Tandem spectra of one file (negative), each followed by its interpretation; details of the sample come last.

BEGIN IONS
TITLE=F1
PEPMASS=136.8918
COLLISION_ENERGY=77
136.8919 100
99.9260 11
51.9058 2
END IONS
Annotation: Reads as inorganic or metal-containing ion. This scan alone may not settle the call. Eluted at 709 s.

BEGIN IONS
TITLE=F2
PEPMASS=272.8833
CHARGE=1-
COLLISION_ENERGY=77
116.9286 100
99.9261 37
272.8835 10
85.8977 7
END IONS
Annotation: Reads as inorganic or metal-containing ion. This scan alone may not settle the call. Eluted at 709 s.

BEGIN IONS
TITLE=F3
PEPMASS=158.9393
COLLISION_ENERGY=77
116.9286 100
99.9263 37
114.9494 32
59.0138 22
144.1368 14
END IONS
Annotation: Reads as inorganic or metal-containing ion. Eluted at 711 s.

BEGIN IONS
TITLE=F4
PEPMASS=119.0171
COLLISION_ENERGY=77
119.0169 100 precursor
76.9701 67 CHO2S- (loss of C3H6)
60.9752 13 CHOS- (loss of C3H6O)
46.0501 7
END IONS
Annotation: Best ion formula, uncertain: C4H7O2S-. Eluted at 711 s.

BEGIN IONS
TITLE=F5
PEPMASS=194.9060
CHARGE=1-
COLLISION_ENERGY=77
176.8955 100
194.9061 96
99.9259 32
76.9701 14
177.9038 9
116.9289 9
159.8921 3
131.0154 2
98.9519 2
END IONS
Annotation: Reads as inorganic or metal-containing ion. Eluted at 711 s.

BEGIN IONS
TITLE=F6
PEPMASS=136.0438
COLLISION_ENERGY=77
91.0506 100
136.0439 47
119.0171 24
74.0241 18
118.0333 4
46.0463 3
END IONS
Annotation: Best ion formula, uncertain: C4H10NO2S-. Eluted at 711 s.

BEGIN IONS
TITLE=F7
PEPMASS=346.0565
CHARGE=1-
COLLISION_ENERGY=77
78.9592 100 O3P- metaphosphate
96.9699 20 H2O4P- dihydrogen phosphate
346.0566 12 precursor
134.0471 10 C5H4N5- deprotonated adenine
188.1894 7
280.9234 7
END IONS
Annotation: Likely adenosine 5'-monophosphate, Nc1ncnc2c1ncn2C1OC(COP(=O)(O)O)C(O)C1O (C10H14N5O7P, [M-H]-). Class: Purine nucleotides. Eluted at 712 s.
Possible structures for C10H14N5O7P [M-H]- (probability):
  adenosine 5'-monophosphate, Nc1ncnc2c1ncn2C1OC(COP(=O)(O)O)C(O)C1O 85%
  something else 15%

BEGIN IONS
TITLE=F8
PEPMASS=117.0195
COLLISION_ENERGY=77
73.0296 100 C3H5O2- (loss of CO2)
117.0196 29 precursor
99.0089 9 C4H3O3- (loss of H2O)
99.9259 4
END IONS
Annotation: [M-H]- of C4H6O4; best candidate, uncertain: Succinic acid, O=C(O)CCC(=O)O. Eluted at 712 s.
Possible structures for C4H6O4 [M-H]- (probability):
  Succinic acid, O=C(O)CCC(=O)O 59%
  something else 41%

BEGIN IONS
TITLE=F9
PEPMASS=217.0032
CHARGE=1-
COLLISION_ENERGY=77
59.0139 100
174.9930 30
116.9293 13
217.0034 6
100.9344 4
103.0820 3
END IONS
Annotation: Ranked ion formulas (unconfirmed): C4H11O6P2- (score 0.16, explains 68%). Mass differences fit C2H2O to 174.9930. Eluted at 712 s.

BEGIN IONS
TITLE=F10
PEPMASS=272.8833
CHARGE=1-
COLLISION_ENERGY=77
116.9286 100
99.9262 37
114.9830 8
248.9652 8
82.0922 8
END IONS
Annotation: Reads as inorganic or metal-containing ion. Eluted at 713 s.

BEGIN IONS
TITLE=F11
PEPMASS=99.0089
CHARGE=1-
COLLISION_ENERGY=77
55.0189 100 C3H3O- (loss of CO2)
99.0088 97 precursor
44.9334 17
END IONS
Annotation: Ion C4H3O3-, likely [M-H]- of C4H4O3; structure open. This scan alone may not settle the call. Eluted at 713 s.
Possible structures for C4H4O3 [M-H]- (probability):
  Succinic anhydride, O=C1CCC(=O)O1 31%
  something else 69%

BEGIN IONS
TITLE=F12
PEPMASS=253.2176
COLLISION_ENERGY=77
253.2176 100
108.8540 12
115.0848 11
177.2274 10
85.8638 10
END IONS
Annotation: The ion is C16H29O2-. Eluted at 713 s.

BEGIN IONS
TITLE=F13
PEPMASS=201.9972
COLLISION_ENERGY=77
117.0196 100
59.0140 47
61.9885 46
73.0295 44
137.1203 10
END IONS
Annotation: Unassigned. Eluted at 713 s.

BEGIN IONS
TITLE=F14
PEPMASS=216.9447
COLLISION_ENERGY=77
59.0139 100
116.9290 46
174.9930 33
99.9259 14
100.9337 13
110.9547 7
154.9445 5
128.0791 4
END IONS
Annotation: Reads as inorganic or metal-containing ion. The spectrum may be mixed. Eluted at 714 s.

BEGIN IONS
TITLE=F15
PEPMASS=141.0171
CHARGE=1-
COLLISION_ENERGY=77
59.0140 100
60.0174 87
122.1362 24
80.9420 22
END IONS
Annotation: Best ion formula, uncertain: C4H6NaO4-. This ion alone may not settle the call. Much of the strong signal is not assigned to this ion. Eluted at 714 s.

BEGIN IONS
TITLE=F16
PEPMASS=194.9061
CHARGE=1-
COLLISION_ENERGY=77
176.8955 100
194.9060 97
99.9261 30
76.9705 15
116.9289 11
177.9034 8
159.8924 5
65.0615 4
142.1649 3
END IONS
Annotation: Reads as inorganic or metal-containing ion. Eluted at 714 s.

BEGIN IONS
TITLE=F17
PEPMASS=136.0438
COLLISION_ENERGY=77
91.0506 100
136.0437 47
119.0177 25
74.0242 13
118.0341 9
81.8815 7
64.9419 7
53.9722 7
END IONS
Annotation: Best ion formula, uncertain: C4H10NO2S-. Eluted at 715 s.

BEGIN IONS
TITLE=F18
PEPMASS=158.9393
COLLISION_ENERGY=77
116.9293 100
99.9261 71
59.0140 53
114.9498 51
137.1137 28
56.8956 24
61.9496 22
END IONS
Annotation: Reads as inorganic or metal-containing ion. Eluted at 715 s.

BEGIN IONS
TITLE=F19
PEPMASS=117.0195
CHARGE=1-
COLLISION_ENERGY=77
73.0296 100 C3H5O2- (loss of CO2)
117.0196 42 precursor
99.0090 10 C4H3O3- (loss of H2O)
END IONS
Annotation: [M-H]- of C4H6O4; a weak lead is Succinic acid, O=C(O)CCC(=O)O or something close to it. Eluted at 715 s.
Possible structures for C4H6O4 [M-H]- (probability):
  Succinic acid, O=C(O)CCC(=O)O 44%
  something else 56%

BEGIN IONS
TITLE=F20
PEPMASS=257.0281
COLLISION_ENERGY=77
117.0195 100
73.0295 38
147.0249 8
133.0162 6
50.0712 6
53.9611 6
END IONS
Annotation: Not annotated. Eluted at 715 s.

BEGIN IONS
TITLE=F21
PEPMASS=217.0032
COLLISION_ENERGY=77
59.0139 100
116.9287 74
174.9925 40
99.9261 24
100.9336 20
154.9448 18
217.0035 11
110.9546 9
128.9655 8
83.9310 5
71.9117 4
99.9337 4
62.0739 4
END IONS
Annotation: Mass differences fit C2H2O to 174.9925. Eluted at 716 s.

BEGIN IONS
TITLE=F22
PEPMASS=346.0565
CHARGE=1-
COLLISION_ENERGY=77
78.9592 100 O3P-
96.9701 23 H2O4P-
298.7894 9
278.2131 9
260.2908 8
END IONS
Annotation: [M-H]- of C10H14N5O7P; a weak lead is adenosine 5'-monophosphate, Nc1ncnc2c1ncn2C1OC(COP(=O)(O)O)C(O)C1O or something close to it. Eluted at 716 s.
Possible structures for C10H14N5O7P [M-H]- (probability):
  2'-Deoxyguanosine 5'-monophosphate, Nc1nc(O)c2ncn(C3CC(O)C(COP(=O)(O)O)O3)c2n1 30%
  adenosine 5'-monophosphate, Nc1ncnc2c1ncn2C1OC(COP(=O)(O)O)C(O)C1O 17%
  Zidovudine monophosphate, Cc1cn(C2CC(N=[N+]=[N-])C(COP(=O)(O)O)O2)c(=O)nc1O 9%
  Alpha-adenosine monophosphate, Nc1ncnc2ncn(C3OC(COP(=O)(O)O)C(O)C3O)c12 4%
  something else 40%

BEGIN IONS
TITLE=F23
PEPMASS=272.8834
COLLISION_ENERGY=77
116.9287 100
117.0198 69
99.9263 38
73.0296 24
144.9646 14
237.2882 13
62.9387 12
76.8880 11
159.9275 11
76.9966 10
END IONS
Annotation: Reads as inorganic or metal-containing ion. Eluted at 716 s.

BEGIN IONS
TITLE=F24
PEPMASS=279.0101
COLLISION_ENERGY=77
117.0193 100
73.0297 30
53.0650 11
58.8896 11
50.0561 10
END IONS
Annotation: Ranked ion formulas (unconfirmed): C10H12ClO5S- (score 0.30, explains 61%). Eluted at 717 s.

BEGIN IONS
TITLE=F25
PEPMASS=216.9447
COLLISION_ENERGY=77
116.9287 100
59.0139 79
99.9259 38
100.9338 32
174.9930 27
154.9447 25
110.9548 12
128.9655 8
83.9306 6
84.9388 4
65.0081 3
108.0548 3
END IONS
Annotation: Reads as inorganic or metal-containing ion. Eluted at 718 s.

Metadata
Source: Escherichia coli
Acquired on: Thermo Orbitrap Exploris 240
Preparation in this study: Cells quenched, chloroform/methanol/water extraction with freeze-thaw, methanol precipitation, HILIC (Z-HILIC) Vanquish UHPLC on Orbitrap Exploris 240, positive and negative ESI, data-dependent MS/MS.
Material: bacterial cell pellet
Time: 0 h
Dose: 4x MIC
Strain: clinical isolate
Title: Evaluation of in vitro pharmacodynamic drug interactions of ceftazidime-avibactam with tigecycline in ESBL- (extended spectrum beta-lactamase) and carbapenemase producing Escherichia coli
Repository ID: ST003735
